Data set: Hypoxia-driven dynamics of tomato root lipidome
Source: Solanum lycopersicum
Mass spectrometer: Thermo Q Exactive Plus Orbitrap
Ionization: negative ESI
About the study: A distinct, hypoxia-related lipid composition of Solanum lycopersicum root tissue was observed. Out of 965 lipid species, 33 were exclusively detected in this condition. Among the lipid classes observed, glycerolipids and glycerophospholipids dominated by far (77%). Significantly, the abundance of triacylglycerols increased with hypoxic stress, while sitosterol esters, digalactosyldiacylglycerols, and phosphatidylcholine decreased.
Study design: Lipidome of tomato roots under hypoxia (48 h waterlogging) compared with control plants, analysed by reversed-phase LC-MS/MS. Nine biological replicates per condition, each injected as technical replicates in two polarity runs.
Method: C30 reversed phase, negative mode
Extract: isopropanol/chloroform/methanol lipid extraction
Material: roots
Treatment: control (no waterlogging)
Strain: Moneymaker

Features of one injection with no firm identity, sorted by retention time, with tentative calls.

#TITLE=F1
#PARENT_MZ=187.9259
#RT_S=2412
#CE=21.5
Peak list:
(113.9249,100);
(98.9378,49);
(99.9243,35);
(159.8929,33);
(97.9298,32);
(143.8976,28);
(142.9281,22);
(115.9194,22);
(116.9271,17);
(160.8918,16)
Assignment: Likely inorganic or metal-containing ion. (p = 0.80)

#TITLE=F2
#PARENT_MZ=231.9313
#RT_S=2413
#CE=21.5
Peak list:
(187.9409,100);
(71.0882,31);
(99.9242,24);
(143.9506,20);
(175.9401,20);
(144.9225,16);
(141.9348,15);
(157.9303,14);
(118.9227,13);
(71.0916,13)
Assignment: Likely inorganic or metal-containing ion. (p = 0.80)

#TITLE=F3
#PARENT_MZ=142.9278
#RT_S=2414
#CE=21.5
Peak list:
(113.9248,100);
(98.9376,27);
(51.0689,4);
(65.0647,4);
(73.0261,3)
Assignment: Likely inorganic or metal-containing ion. (p = 0.65)

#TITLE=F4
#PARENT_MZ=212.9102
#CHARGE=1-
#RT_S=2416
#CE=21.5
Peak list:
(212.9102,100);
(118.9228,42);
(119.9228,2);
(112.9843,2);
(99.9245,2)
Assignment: Likely inorganic or metal-containing ion. (p = 0.80)

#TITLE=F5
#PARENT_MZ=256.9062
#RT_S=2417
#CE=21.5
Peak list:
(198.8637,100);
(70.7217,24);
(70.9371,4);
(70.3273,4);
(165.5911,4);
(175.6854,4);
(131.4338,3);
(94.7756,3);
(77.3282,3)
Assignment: Likely inorganic or metal-containing ion. A better scan would help confirm this. (p = 0.78)

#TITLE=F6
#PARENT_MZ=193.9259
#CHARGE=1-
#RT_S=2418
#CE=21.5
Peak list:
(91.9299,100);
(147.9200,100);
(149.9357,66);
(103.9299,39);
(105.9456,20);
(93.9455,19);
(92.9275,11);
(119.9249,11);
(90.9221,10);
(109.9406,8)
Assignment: Likely inorganic or metal-containing ion. (p = 0.80)

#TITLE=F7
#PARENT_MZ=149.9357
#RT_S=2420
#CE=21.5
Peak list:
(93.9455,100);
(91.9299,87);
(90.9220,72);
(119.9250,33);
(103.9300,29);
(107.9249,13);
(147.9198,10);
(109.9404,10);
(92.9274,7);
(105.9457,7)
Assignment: Likely inorganic or metal-containing ion. (p = 0.80)

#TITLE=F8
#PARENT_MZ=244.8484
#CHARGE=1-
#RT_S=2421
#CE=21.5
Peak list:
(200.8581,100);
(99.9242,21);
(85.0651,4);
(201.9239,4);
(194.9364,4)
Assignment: Likely inorganic or metal-containing ion. A better scan would help confirm this. (p = 0.78)

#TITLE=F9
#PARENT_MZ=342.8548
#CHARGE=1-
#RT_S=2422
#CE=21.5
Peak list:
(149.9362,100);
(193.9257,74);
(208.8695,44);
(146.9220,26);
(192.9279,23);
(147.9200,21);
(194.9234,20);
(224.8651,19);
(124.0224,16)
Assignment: Likely inorganic or metal-containing ion. (p = 0.80)

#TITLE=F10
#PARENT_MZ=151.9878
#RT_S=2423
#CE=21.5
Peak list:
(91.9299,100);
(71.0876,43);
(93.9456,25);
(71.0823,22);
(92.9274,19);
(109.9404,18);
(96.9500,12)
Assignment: Likely inorganic or metal-containing ion. (p = 0.80)

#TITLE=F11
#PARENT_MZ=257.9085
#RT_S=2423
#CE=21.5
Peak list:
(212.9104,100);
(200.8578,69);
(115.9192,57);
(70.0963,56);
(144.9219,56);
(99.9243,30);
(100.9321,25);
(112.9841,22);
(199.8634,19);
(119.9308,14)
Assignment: Likely inorganic or metal-containing ion. (p = 0.80)

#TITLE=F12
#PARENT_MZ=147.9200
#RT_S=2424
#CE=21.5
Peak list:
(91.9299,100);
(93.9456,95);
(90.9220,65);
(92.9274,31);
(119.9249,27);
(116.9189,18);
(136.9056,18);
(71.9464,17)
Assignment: Likely inorganic or metal-containing ion. (p = 0.80)

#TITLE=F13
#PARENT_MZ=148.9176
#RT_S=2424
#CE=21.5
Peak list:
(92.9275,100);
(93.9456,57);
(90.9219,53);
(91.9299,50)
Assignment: Likely inorganic or metal-containing ion. (p = 0.80)

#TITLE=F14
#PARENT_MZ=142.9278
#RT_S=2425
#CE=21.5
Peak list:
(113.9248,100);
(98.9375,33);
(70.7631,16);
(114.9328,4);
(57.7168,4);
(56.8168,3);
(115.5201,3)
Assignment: Likely inorganic or metal-containing ion. A better scan would help confirm this. (p = 0.78)

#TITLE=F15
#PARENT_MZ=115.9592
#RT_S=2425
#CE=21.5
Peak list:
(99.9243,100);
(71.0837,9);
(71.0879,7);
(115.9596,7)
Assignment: Likely inorganic or metal-containing ion. A better scan would help confirm this. (p = 0.77) The spectrum may be mixed.

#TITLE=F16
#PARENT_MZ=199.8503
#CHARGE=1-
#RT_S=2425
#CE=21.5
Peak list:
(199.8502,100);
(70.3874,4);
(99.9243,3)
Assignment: Likely inorganic or metal-containing ion. A better scan would help confirm this. (p = 0.78)

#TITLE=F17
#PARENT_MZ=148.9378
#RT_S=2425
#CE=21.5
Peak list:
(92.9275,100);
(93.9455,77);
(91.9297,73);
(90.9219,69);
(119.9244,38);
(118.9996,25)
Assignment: Likely inorganic or metal-containing ion. (p = 0.80) The spectrum may be mixed.

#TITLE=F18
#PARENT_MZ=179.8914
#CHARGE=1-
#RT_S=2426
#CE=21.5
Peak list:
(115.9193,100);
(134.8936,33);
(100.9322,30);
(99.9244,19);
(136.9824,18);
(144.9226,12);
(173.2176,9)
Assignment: Likely inorganic or metal-containing ion. (p = 0.80)

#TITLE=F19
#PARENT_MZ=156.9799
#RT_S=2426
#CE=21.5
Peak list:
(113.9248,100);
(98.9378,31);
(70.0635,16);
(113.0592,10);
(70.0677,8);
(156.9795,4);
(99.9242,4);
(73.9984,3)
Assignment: Likely inorganic or metal-containing ion. (p = 0.80)

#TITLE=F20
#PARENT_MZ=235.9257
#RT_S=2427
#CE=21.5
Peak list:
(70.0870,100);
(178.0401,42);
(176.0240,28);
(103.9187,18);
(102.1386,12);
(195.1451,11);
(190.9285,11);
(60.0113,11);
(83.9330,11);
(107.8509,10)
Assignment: Likely inorganic or metal-containing ion. A better scan would help confirm this. (p = 0.78)

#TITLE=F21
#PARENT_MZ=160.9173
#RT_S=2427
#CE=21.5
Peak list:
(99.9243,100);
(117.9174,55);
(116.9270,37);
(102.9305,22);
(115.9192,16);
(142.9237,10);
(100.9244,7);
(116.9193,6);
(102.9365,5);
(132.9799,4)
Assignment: Likely inorganic or metal-containing ion. (p = 0.80) The spectrum may be mixed.

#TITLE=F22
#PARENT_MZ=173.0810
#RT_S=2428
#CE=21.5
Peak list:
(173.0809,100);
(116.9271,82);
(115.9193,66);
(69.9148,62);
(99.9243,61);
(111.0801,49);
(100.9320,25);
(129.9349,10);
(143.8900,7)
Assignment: Likely inorganic or metal-containing ion. (p = 0.80)

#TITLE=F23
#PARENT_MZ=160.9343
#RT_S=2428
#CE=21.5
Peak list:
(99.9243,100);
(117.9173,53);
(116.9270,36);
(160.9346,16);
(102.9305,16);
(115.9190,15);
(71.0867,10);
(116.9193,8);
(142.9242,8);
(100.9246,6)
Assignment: Likely inorganic or metal-containing ion. (p = 0.80) The spectrum may be mixed.

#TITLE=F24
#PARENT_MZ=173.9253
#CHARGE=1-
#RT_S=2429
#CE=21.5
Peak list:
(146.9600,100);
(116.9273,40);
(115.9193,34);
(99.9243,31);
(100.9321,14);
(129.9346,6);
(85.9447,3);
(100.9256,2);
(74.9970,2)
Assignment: Likely inorganic or metal-containing ion. (p = 0.80)

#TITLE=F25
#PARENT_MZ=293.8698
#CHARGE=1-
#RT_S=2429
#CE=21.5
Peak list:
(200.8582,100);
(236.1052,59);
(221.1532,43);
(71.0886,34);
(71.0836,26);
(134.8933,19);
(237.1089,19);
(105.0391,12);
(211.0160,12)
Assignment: Likely inorganic or metal-containing ion. A better scan would help confirm this. (p = 0.78)

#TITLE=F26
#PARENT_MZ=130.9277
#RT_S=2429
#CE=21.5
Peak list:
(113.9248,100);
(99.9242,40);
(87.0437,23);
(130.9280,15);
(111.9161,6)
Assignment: Likely inorganic or metal-containing ion. (p = 0.80)

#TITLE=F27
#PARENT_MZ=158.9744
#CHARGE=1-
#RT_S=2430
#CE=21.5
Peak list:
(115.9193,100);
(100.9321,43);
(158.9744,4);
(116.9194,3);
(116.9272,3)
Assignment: Likely inorganic or metal-containing ion. (p = 0.80)

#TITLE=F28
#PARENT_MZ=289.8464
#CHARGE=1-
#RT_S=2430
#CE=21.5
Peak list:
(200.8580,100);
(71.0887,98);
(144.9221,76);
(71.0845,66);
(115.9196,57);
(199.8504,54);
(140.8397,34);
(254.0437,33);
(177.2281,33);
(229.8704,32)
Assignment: Likely inorganic or metal-containing ion. (p = 0.80)

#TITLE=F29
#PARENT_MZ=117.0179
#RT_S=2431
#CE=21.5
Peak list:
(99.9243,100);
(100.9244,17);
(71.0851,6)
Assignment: Likely inorganic or metal-containing ion. (p = 0.80) The spectrum may be mixed.

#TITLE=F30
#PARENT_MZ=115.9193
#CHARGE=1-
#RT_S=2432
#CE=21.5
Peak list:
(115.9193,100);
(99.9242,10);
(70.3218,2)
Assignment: Likely inorganic or metal-containing ion. A better scan would help confirm this. (p = 0.78)
